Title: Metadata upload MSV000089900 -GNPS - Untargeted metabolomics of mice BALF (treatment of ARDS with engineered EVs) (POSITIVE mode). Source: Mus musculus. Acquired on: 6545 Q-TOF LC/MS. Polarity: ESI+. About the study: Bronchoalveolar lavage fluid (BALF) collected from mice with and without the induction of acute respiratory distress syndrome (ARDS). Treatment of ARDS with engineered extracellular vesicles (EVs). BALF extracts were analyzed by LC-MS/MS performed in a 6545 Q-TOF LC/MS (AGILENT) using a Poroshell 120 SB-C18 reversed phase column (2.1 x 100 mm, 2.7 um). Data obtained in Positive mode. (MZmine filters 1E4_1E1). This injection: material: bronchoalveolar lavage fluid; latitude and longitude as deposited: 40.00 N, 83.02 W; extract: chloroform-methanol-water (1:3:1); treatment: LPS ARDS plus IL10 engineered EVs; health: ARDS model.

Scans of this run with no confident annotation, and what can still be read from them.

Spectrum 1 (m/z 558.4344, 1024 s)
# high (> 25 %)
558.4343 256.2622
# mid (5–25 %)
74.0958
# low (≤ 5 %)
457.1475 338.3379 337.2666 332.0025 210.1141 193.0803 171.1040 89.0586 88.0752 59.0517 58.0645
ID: No confident match or formula.

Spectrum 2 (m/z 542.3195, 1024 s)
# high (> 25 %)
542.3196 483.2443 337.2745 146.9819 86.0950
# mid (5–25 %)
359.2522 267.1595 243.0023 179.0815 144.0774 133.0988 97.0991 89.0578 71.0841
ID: Ion C26H50NNaO7P+, likely [M+Na]+ of C26H50NO7P; structure open. Likely class: Glycerophospholipids.
Peak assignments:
- 71.0841 C5H11+
- 86.0950 C5H12N+
- 97.0991 C7H13+
- 144.0774 C8H11NNa+
- 267.1595 C15H23O4+
- 483.2443 C23H41NaO7P+ (C3H9N lost)
- 542.3196 C26H50NNaO7P+ precursor

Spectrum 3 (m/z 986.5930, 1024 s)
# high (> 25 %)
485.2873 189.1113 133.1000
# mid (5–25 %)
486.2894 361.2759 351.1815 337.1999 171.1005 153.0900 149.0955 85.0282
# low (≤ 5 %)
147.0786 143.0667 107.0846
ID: Likely CCCc1ccc(C2OC(C(O)CO)C3OC(c4ccc(CCC)cc4)OC(CCC)C3O2)cc1 (C29H40O6, [2M+NH4]+). Another ion of the same compound would help confirm this.
Peak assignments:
- 85.0282 C4H5O2+
- 133.1000 C10H13+
- 149.0955 C10H13O+
- 153.0900 C9H13O2+
- 171.1005 C9H15O3+
- 189.1113 C9H17O4+
- 337.1999 C19H29O5+

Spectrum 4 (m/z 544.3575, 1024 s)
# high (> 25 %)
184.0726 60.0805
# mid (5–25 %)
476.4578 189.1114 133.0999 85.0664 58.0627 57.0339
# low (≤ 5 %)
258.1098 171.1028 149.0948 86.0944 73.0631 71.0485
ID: No annotation.

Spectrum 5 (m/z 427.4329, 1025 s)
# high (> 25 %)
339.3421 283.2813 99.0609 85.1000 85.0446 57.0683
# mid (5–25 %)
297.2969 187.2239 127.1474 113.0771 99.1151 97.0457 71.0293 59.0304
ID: No confident match or formula.

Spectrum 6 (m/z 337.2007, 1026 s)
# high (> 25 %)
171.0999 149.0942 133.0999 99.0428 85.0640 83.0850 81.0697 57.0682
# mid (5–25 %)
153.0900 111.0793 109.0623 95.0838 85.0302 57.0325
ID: Ion C19H29O5+, likely [M+H]+ of C19H28O5; structure open. This scan alone may not settle the call.
Peak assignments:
- 57.0325 C3H5O+
- 57.0682 C4H9+
- 81.0697 C6H9+
- 83.0850 C6H11+
- 85.0640 C5H9O+
- 95.0838 C7H11+
- 99.0428 C5H7O2+
- 109.0623 C7H9O+
- 111.0793 C7H11O+
- 133.0999 C10H13+
- 149.0942 C10H13O+
- 153.0900 C9H13O2+
- 171.0999 C9H15O3+

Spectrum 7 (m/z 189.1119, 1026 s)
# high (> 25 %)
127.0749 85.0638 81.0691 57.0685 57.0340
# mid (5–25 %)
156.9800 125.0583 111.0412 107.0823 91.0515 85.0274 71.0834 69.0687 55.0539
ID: The ion is C9H17O4+. This scan alone may not settle the call.
Peak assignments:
- 55.0539 C4H7+
- 57.0340 C3H5O+
- 57.0685 C4H9+
- 69.0687 C5H9+
- 71.0834 C5H11+
- 81.0691 C6H9+
- 85.0274 C4H5O2+
- 85.0638 C5H9O+
- 125.0583 C7H9O2+ (C2H8O2 lost)
- 127.0749 C7H11O2+ (C2H6O2 lost)

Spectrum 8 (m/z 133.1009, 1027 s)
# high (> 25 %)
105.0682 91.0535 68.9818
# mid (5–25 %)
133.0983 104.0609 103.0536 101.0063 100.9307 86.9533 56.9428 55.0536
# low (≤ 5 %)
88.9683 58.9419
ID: Best ion formula, uncertain: C10H13+.
Candidates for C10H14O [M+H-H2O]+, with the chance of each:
- (4-propylphenyl)methanol, CCCc1ccc(CO)cc1, p=0.19
- other, p=0.81
Peak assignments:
- 55.0536 C4H7+ (C6H6 lost)
- 91.0535 C7H7+ (C3H6 lost)
- 103.0536 C8H7+ (C2H6 lost)
- 105.0682 C8H9+ (C2H4 lost)

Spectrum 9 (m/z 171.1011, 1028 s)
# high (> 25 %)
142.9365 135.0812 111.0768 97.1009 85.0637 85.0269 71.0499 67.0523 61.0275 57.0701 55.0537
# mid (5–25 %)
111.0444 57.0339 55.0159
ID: Ion C9H15O3+, likely [M+H]+ of C9H14O3; structure open.
Peak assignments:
- 55.0159 C3H3O+
- 55.0537 C4H7+
- 57.0339 C3H5O+
- 57.0701 C4H9+
- 61.0275 C2H5O2+
- 67.0523 C5H7+
- 71.0499 C4H7O+
- 85.0269 C4H5O2+ (C5H10O lost)
- 85.0637 C5H9O+ (C4H6O2 lost)
- 97.1009 C7H13+ (C2H2O3 lost)
- 111.0444 C6H7O2+ (C3H8O lost)
- 135.0812 C9H11O+ (2 H2O lost)

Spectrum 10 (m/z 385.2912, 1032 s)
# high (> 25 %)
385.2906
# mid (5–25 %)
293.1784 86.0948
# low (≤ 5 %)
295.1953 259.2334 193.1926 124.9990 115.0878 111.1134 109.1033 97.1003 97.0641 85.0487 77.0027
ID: Not annotated.

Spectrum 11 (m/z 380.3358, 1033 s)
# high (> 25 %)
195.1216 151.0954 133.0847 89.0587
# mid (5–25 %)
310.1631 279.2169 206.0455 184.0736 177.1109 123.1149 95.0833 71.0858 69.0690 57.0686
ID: Tentatively 3,6,9,12-Tetraoxatetracosan-1-ol, CCCCCCCCCCCCOCCOCCOCCOCCO or a related isomer (C20H42O5, [M+NH4]+). Likely class: Organooxygen compounds.
Candidates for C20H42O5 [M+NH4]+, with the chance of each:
- 3,6,9,12-Tetraoxatetracosan-1-ol, CCCCCCCCCCCCOCCOCCOCCOCCO, p=0.67
- 2-[2-[2-(2-dodecan-2-yloxyethoxy)ethoxy]ethoxy]ethanol, CCCCCCCCCCC(C)OCCOCCOCCOCCO, p=0.09
- 2-[2-[2-(2-dodecan-3-yloxyethoxy)ethoxy]ethoxy]ethanol, CCCCCCCCCC(CC)OCCOCCOCCOCCO, p=0.06
- other, p=0.18
Peak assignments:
- 57.0686 C4H9+
- 69.0690 C5H9+
- 71.0858 C5H11+
- 95.0833 C7H11+
- 123.1149 C9H15+
- 151.0954 C6H15O4+
- 195.1216 C8H19O5+
- 279.2169 C14H31O5+

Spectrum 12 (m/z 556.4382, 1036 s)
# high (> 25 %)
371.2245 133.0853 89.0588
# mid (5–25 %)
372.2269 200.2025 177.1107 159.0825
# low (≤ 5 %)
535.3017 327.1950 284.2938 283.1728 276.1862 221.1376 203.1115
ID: Likely Octaethylene glycol monododecyl ether, CCCCCCCCCCCCOCCOCCOCCOCCOCCOCCOCCOCCO or a close isomer (C28H58O9, [M+NH4]+). Likely class: Organooxygen compounds.
Candidates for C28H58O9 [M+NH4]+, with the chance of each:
- Octaethylene glycol monododecyl ether, CCCCCCCCCCCCOCCOCCOCCOCCOCCOCCOCCOCCO, p=0.72
- other, p=0.28
Peak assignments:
- 89.0588 C4H9O2+
- 133.0853 C6H13O3+
- 177.1107 C8H17O4+
- 221.1376 C10H21O5+
- 371.2245 C16H35O9+

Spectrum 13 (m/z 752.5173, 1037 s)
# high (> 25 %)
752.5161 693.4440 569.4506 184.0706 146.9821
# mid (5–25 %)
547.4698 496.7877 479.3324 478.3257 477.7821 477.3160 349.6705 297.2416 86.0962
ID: Ion C40H76NNaO8P+, likely [M+Na]+ of C40H76NO8P; structure open. Likely class: Glycerophospholipids.
Peak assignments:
- 86.0962 C5H12N+
- 693.4440 C37H67NaO8P+ (C3H9N lost)
- 752.5161 C40H76NNaO8P+ precursor

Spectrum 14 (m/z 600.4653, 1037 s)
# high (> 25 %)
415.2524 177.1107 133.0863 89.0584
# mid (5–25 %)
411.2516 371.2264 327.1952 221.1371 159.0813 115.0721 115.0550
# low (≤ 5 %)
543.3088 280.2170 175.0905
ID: Likely Polidocanol, CCCCCCCCCCCCOCCOCCOCCOCCOCCOCCOCCOCCOCCO or a close isomer (C30H62O10, [M+NH4]+). Likely class: Organooxygen compounds.
Candidates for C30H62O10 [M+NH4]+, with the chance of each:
- Polidocanol, CCCCCCCCCCCCOCCOCCOCCOCCOCCOCCOCCOCCOCCO, p=0.70
- other, p=0.30
Peak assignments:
- 89.0584 C4H9O2+
- 115.0550 C9H7+
- 133.0863 C6H13O3+
- 159.0813 C11H11O+
- 177.1107 C8H17O4+
- 221.1371 C10H21O5+
- 371.2264 C16H35O9+
- 415.2524 C18H39O10+

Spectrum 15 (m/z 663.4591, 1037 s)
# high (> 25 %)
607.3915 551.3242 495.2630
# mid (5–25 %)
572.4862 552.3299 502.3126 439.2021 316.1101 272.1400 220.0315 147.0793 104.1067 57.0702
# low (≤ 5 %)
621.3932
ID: Likely Tris(2,4-di-tert-butylphenyl)phosphate, CC(C)(C)c1ccc(OP(=O)(Oc2ccc(C(C)(C)C)cc2C(C)(C)C)Oc2ccc(C(C)(C)C)cc2C(C)(C)C)c(C(C)(C)C)c1 (C42H63O4P, [M+H]+). Likely class: Organic phosphoric acids and derivatives. This scan alone may not settle the call.
Candidates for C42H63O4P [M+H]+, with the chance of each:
- Tris(2,4-di-tert-butylphenyl)phosphate, CC(C)(C)c1ccc(OP(=O)(Oc2ccc(C(C)(C)C)cc2C(C)(C)C)Oc2ccc(C(C)(C)C)cc2C(C)(C)C)c(C(C)(C)C)c1, p=0.74
- other, p=0.26
Peak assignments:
- 57.0702 C4H9+
- 147.0793 C10H11O+
- 439.2021 C26H32O4P+
- 495.2630 C30H40O4P+
- 551.3242 C34H48O4P+
- 607.3915 C38H56O4P+ (C4H8 lost)

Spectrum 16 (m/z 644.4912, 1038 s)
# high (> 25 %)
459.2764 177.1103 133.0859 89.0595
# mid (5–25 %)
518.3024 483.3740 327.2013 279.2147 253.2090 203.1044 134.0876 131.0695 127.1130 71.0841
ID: Ion C32H70NO11+, likely [M+NH4]+ of C32H66O11; structure open. Likely class: Organooxygen compounds.
Candidates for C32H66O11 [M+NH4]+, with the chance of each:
- CCCCCCCCCCCCOCCOCCOCCOCCOCCOCCOCCOCCOCCOCCO, p=0.37
- CC(C)CC(C)CC(CC(C)C)OCCOCCOCCOCCOCCOCCOCCOCCOCCOCCO, p=0.06
- CCCCCCCCCCC(C)OCCOCCOCCOCCOCCOCCOCCOCCOCCOCCO (in silico), p=0.04
- other, p=0.53
Peak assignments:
- 71.0841 C5H11+
- 89.0595 C4H9O2+
- 131.0695 C6H11O3+
- 133.0859 C6H13O3+
- 177.1103 C8H17O4+
- 203.1044 C13H15O2+
- 279.2147 C14H31O5+
- 327.2013 C14H31O8+
- 459.2764 C20H43O11+

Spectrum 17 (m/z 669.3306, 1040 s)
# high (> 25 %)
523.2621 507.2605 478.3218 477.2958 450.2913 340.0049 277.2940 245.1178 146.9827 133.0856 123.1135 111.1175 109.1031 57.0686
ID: Not annotated.

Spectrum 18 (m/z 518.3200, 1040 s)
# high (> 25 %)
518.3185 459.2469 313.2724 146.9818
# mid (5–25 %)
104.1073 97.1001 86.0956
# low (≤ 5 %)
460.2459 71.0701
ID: Tentatively the lipid LPC 16:0 (C24H50NO7P, [M+Na]+).
Peak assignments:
- 86.0956 C5H12N+
- 97.1001 C7H13+
- 104.1073 C5H14NO+
- 313.2724 C19H37O3+
- 459.2469 C21H41NaO7P+ (C3H9N lost)
- 460.2459 C20H40NNaO7P+ (C4H10 lost)
- 518.3185 C24H50NNaO7P+ precursor

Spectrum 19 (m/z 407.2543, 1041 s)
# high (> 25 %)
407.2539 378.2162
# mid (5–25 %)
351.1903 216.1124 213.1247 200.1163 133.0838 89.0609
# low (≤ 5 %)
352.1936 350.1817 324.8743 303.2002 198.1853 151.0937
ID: Mass differences fit C4H8 to 351.1903. Candidate ion formulas, none certain: C22H35N2O5+ (82% of fragment height).

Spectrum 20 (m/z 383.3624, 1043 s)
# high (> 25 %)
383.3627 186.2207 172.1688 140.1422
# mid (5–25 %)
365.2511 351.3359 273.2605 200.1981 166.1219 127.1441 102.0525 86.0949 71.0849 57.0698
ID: Ion C23H47N2O2+, likely [M+H]+ of C23H46N2O2; structure open. This scan alone may not settle the call.
Peak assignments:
- 57.0698 C4H9+
- 71.0849 C5H11+
- 86.0949 C5H12N+
- 102.0525 C4H8NO2+
- 140.1422 C9H18N+
- 166.1219 C10H16NO+
- 172.1688 C10H22NO+
- 186.2207 C12H28N+
- 200.1981 C12H26NO+
- 351.3359 C22H43N2O+ (CH4O lost)
- 383.3627 C23H47N2O2+ precursor

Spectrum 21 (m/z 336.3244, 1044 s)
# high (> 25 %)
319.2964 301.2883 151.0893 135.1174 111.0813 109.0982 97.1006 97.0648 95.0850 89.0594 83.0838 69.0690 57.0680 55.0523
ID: The ion is C22H42NO+. This scan alone may not settle the call.
Peak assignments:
- 55.0523 C4H7+
- 57.0680 C4H9+
- 69.0690 C5H9+
- 83.0838 C6H11+
- 95.0850 C7H11+
- 97.0648 C6H9O+
- 97.1006 C7H13+
- 111.0813 C7H11O+
- 135.1174 C10H15+
- 301.2883 C22H37+ (H2O + NH3 lost)
- 319.2964 C22H39O+ (NH3 lost)

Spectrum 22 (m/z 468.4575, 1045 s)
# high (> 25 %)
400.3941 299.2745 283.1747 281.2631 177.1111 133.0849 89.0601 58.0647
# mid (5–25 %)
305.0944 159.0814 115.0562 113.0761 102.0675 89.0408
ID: Mass differences fit C5H8 to 400.3941.

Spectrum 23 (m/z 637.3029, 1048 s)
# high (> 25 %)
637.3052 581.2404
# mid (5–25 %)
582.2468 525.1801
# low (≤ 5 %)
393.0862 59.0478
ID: Best ion formula, uncertain: C33H51O8P2+. Another ion of the same compound would help confirm this.
Peak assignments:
- 393.0862 C15H23O8P2+
- 525.1801 C25H35O8P2+
- 581.2404 C29H43O8P2+ (C4H8 lost)
- 637.3052 C33H51O8P2+ precursor

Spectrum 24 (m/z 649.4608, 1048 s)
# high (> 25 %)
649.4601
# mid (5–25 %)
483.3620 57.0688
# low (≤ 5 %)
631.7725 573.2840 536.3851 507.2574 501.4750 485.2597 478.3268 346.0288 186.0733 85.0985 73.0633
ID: Ion C36H66NaO8+, likely [M+Na]+ of C36H66O8; structure open. Another ion of the same compound would help confirm this.
Peak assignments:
- 57.0688 C4H9+
- 73.0633 C4H9O+
- 649.4601 C36H66NaO8+ precursor

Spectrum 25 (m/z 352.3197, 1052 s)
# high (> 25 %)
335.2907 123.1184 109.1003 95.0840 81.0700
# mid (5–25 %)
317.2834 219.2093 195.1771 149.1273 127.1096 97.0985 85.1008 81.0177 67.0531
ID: Ion C22H42NO2+, likely [M+NH4]+ of C22H38O2; structure open. Likely class: Fatty Acyls.
Peak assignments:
- 67.0531 C5H7+
- 81.0700 C6H9+
- 85.1008 C6H13+
- 95.0840 C7H11+
- 109.1003 C8H13+
- 127.1096 C8H15O+
- 219.2093 C16H27+
- 317.2834 C22H37O+ (H2O + NH3 lost)
- 335.2907 C22H39O2+ (NH3 lost)

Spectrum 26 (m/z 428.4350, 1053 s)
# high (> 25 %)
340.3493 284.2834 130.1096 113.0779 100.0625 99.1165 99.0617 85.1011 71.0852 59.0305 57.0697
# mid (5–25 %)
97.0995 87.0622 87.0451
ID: Unknown.

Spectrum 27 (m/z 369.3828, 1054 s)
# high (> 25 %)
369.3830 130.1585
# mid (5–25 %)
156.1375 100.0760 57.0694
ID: Ion C23H49N2O+, likely [M+H]+ of C23H48N2O; structure open. Likely class: Organic carbonic acids and derivatives.
Candidates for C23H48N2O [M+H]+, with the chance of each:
- CCCCCCCCCCCCCCNC(=O)N(CCCC)CCCC (in silico), p=0.14
- other, p=0.86
Peak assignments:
- 57.0694 C4H9+
- 100.0760 C5H10NO+
- 130.1585 C8H20N+
- 156.1375 C9H18NO+
- 369.3830 C23H49N2O+ precursor

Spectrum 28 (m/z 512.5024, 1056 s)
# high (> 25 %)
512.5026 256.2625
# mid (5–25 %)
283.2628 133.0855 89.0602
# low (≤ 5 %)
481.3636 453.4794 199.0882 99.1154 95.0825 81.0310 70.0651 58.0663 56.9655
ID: Best ion formula, uncertain: C32H66NO3+. This scan alone may not settle the call.
Peak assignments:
- 58.0663 C3H8N+
- 70.0651 C4H8N+
- 99.1154 C7H15+
- 256.2625 C16H34NO+
- 283.2628 C18H35O2+
- 512.5026 C32H66NO3+ precursor

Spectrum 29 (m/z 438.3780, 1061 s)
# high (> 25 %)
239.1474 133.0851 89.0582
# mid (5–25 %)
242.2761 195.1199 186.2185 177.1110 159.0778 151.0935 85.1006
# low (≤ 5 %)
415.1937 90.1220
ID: Ion C23H52NO6+, likely [M+NH4]+ of C23H48O6; structure open. Likely class: Organooxygen compounds.
Candidates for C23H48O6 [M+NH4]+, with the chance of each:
- 2-[2-[2-[2-(2-tridecoxyethoxy)ethoxy]ethoxy]ethoxy]ethanol, CCCCCCCCCCCCCOCCOCCOCCOCCOCCO, p=0.15
- CCCCCCCCCCCC(C)OCCOCCOCCOCCOCCO (in silico), p=0.05
- other, p=0.80
Peak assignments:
- 85.1006 C6H13+
- 186.2185 C12H28N+
- 195.1199 C8H19O5+
- 239.1474 C10H23O6+
